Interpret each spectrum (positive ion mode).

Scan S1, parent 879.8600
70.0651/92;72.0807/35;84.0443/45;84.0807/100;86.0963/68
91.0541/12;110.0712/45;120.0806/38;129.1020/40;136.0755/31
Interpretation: Low-mass fragments fit 136.0755 C8H10NO+, 129.1020 C6H13N2O+, 120.0806 C8H10N+, 110.0712 C5H8N3+, 91.0541 C7H7+, 86.0963 C5H12N+, 84.0807 C5H10N+, 84.0443 C4H6NO+, 72.0807 C4H10N+, 70.0651 C4H8N+. Commonly read as 136.0755 (tyrosine immonium), 120.0806 (phenylalanine immonium), 110.0712 (histidine immonium), though other structures fit. RT 6.0 min.

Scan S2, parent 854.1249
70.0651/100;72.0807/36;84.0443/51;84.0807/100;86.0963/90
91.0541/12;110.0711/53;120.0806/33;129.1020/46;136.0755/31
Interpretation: Low-mass fragments fit 136.0755 C8H10NO+, 129.1020 C6H13N2O+, 120.0806 C8H10N+, 110.0711 C5H8N3+, 91.0541 C7H7+, 86.0963 C5H12N+, 84.0807 C5H10N+, 84.0443 C4H6NO+, 72.0807 C4H10N+, 70.0651 C4H8N+. Commonly read as 136.0755 (tyrosine immonium), 120.0806 (phenylalanine immonium), 110.0711 (histidine immonium), though other structures fit. RT 6.1 min.

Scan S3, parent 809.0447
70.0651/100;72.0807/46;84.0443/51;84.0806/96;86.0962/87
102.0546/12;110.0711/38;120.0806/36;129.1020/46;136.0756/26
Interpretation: Low-mass fragments fit 136.0756 C8H10NO+, 129.1020 C6H13N2O+, 120.0806 C8H10N+, 110.0711 C5H8N3+, 102.0546 C4H8NO2+, 86.0962 C5H12N+, 84.0806 C5H10N+, 84.0443 C4H6NO+, 72.0807 C4H10N+, 70.0651 C4H8N+. Commonly read as 136.0756 (tyrosine immonium), 120.0806 (phenylalanine immonium), 110.0711 (histidine immonium), though other structures fit. RT 5.9 min.

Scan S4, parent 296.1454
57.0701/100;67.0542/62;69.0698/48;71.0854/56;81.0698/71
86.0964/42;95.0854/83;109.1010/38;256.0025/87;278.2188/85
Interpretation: Low-mass fragments fit 109.1010 C8H13+, 95.0854 C7H11+, 86.0964 C5H12N+, 81.0698 C6H9+, 71.0854 C5H11+, 69.0698 C5H9+, 67.0542 C5H7+, 57.0701 C4H9+. RT 3.1 min.

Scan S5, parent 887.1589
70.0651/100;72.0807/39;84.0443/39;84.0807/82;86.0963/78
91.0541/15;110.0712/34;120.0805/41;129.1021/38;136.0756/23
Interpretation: Low-mass fragments fit 136.0756 C8H10NO+, 129.1021 C6H13N2O+, 120.0805 C8H10N+, 110.0712 C5H8N3+, 91.0541 C7H7+, 86.0963 C5H12N+, 84.0807 C5H10N+, 84.0443 C4H6NO+, 72.0807 C4H10N+, 70.0651 C4H8N+. Commonly read as 136.0756 (tyrosine immonium), 120.0805 (phenylalanine immonium), 110.0712 (histidine immonium), though other structures fit. RT 5.9 min.

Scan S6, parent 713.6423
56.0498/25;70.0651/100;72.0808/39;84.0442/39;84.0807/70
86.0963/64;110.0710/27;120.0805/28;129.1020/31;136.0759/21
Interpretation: Low-mass fragments fit 136.0759 C8H10NO+, 129.1020 C6H13N2O+, 120.0805 C8H10N+, 110.0710 C5H8N3+, 86.0963 C5H12N+, 84.0807 C5H10N+, 84.0442 C4H6NO+, 72.0808 C4H10N+, 70.0651 C4H8N+, 56.0498 C3H6N+. Commonly read as 136.0759 (tyrosine immonium), 120.0805 (phenylalanine immonium), 110.0710 (histidine immonium), though other structures fit. RT 6.0 min.

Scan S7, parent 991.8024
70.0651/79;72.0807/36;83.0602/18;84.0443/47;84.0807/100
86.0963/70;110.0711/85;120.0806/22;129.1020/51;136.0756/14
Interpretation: Low-mass fragments fit 136.0756 C8H10NO+, 129.1020 C6H13N2O+, 120.0806 C8H10N+, 110.0711 C5H8N3+, 86.0963 C5H12N+, 84.0807 C5H10N+, 84.0443 C4H6NO+, 83.0602 C4H7N2+, 72.0807 C4H10N+, 70.0651 C4H8N+. Commonly read as 120.0806 (phenylalanine immonium), 110.0711 (histidine immonium), 86.0963 (leucine or isoleucine immonium), though other structures fit. RT 6.1 min.

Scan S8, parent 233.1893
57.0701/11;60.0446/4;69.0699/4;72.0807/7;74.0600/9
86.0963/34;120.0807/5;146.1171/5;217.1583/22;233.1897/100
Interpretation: Low-mass fragments fit 69.0699 C5H9+, 57.0701 C4H9+. RT 2.6 min.

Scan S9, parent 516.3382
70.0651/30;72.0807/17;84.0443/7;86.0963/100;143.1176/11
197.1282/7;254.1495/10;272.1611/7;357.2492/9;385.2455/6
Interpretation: Likely formula C24H45N5O7 ([M+H]+, ion C24H46N5O7+). Likely class: Carboxylic acids and derivatives. RT 2.4 min.
Assigned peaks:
- m/z 357.2492 C17H33N4O4+ (C7H13NO3 lost)
- m/z 254.1495 C12H20N3O3+
- m/z 197.1282 C10H17N2O2+
- m/z 143.1176 C7H15N2O+
- m/z 86.0963 C5H12N+
- m/z 84.0443 C4H6NO+
- m/z 72.0807 C4H10N+
- m/z 70.0651 C4H8N+

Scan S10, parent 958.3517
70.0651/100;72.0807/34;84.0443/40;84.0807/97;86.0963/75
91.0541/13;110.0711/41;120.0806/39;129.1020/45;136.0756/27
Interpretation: Low-mass fragments fit 136.0756 C8H10NO+, 129.1020 C6H13N2O+, 120.0806 C8H10N+, 110.0711 C5H8N3+, 91.0541 C7H7+, 86.0963 C5H12N+, 84.0807 C5H10N+, 84.0443 C4H6NO+, 72.0807 C4H10N+, 70.0651 C4H8N+. Commonly read as 136.0756 (tyrosine immonium), 120.0806 (phenylalanine immonium), 110.0711 (histidine immonium), though other structures fit. RT 6.0 min.

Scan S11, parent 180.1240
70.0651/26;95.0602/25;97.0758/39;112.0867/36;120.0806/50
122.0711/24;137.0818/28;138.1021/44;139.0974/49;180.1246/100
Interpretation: The ion is C8H14N5+. RT 5.0 min.
Assigned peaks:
- m/z 180.1246 C8H14N5+ (precursor)
- m/z 139.0974 C6H11N4+ (C2H3N lost)
- m/z 138.1021 C7H12N3+ (CH2N2 lost)
- m/z 137.0818 C6H9N4+ (C2H5N lost)
- m/z 122.0711 C6H8N3+ (C2H6N2 lost)
- m/z 112.0867 C5H10N3+ (C3H4N2 lost)
- m/z 97.0758 C5H9N2+ (C3H5N3 lost)
- m/z 95.0602 C5H7N2+ (C3H7N3 lost)
- m/z 70.0651 C4H8N+ (C4H6N4 lost)

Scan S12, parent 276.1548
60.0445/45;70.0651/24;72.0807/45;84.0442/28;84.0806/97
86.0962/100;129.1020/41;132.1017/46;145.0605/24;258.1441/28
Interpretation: Likely formula C11H21N3O5 ([M+H]+, ion C11H22N3O5+). Likely class: Carboxylic acids and derivatives. A better scan would help confirm this. RT 0.8 min.
Assigned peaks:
- m/z 258.1441 C11H20N3O4+ (H2O lost)
- m/z 145.0605 C5H9N2O3+ (C6H13NO2 lost)
- m/z 132.1017 C6H14NO2+ (C5H8N2O3 lost)
- m/z 129.1020 C6H13N2O+ (C5H9NO4 lost)
- m/z 86.0962 C5H12N+ (C6H10N2O5 lost)
- m/z 84.0806 C5H10N+ (C6H12N2O5 lost)
- m/z 84.0442 C4H6NO+ (C7H16N2O4 lost)
- m/z 72.0807 C4H10N+
- m/z 70.0651 C4H8N+
- m/z 60.0445 C2H6NO+
Possible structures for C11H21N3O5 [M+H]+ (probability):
- Ser-Gly-Ile, CCC(C)C(NC(=O)CNC(=O)C(N)CO)C(=O)O, p=0.12
- Ser-Gly-Leu, CC(C)CC(NC(=O)CNC(=O)C(N)CO)C(=O)O, p=0.11
- not listed, p=0.77

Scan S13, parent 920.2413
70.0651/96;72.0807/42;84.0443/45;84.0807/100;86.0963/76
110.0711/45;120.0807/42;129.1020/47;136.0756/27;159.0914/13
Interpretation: Low-mass fragments fit 159.0914 C10H11N2+, 136.0756 C8H10NO+, 129.1020 C6H13N2O+, 120.0807 C8H10N+, 110.0711 C5H8N3+, 86.0963 C5H12N+, 84.0807 C5H10N+, 84.0443 C4H6NO+, 72.0807 C4H10N+, 70.0651 C4H8N+. Commonly read as 136.0756 (tyrosine immonium), 120.0807 (phenylalanine immonium), 110.0711 (histidine immonium), though other structures fit. RT 6.0 min.

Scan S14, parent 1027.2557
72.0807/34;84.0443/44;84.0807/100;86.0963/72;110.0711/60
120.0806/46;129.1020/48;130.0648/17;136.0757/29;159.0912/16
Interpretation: Low-mass fragments fit 159.0912 C10H11N2+, 136.0757 C8H10NO+, 130.0648 C9H8N+, 129.1020 C6H13N2O+, 120.0806 C8H10N+, 110.0711 C5H8N3+, 86.0963 C5H12N+, 84.0807 C5H10N+, 84.0443 C4H6NO+, 72.0807 C4H10N+. Commonly read as 159.0912 (tryptophan immonium), 136.0757 (tyrosine immonium), 130.0648 (indole methylene), though other structures fit. RT 6.0 min.

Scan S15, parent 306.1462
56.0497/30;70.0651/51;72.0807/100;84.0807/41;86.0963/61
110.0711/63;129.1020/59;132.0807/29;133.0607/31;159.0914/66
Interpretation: Best ion formula, uncertain: C15H20N3O4+. RT 1.2 min.
Assigned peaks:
- m/z 159.0914 C10H11N2+ (C5H9NO4 lost)
- m/z 133.0607 C4H9N2O3+ (C11H11NO lost)
- m/z 132.0807 C9H10N+ (C6H10N2O4 lost)
- m/z 129.1020 C6H13N2O+ (C9H7NO3 lost)
- m/z 110.0711 C5H8N3+ (C10H12O4 lost)
- m/z 86.0963 C5H12N+
- m/z 84.0807 C5H10N+
- m/z 72.0807 C4H10N+
- m/z 70.0651 C4H8N+
- m/z 56.0497 C3H6N+

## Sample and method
Sample origin: Mus musculus
Acquired on: Q Exactive
Preparation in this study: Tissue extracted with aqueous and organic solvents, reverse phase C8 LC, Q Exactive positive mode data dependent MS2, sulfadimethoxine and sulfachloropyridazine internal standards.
Distance from anus: 50 cm
Material: small intestine tissue
Method: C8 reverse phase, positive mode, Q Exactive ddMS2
Time: 89 days post infection
Health: healthy
Treatment: uninfected control
Setting: duodenum
Project: Mice GIMap Small-Intestine Positive
Accession: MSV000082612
